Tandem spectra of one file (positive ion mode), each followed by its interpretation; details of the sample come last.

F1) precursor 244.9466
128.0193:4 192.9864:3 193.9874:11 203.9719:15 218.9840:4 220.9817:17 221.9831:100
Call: Reads as inorganic or metal-containing ion. Estimated probability 0.80. Observed at 0.6 min.

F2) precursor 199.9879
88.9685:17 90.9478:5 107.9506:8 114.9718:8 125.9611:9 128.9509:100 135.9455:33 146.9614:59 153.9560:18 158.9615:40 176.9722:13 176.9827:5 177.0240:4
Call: Reads as inorganic or metal-containing ion. Estimated probability 0.80. Observed at 0.5 min.

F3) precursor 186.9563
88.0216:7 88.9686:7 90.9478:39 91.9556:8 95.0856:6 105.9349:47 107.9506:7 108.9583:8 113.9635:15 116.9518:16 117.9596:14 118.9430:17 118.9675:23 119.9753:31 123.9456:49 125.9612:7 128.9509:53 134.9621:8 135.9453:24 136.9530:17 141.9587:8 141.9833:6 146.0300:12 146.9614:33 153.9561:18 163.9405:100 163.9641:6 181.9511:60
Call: Reads as inorganic or metal-containing ion. Estimated probability 0.80. Observed at 0.5 min.

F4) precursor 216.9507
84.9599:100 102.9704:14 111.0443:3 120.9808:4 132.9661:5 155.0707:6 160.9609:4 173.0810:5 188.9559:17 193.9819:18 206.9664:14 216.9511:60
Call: Reads as inorganic or metal-containing ion. Estimated probability 0.80. Observed at 0.6 min.

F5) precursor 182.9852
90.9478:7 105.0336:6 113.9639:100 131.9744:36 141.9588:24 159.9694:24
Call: Reads as inorganic or metal-containing ion. Estimated probability 0.80. Observed at 0.5 min.

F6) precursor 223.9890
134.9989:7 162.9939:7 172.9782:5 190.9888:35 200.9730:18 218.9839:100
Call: Reads as metal adduct ion. Estimated probability 0.58. Observed at 0.6 min.

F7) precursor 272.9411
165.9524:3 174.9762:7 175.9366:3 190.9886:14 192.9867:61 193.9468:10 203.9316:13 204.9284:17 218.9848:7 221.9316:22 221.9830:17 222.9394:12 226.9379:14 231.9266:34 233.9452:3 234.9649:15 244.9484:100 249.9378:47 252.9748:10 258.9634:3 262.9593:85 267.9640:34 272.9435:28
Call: Reads as inorganic or metal-containing ion. Estimated probability 0.80. Observed at 0.6 min.

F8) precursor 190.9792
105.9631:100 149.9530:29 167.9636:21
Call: Reads as inorganic or metal-containing ion. Estimated probability 0.80. Observed at 0.6 min.

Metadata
Source given for the study: environmental samples
Instrument: Q-Exactive
Preparation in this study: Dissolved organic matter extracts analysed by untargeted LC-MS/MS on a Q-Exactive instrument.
Method: Q-Exactive LC-MS/MS
Material: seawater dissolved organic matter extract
Study: DOM Scripps Pier - 02162016
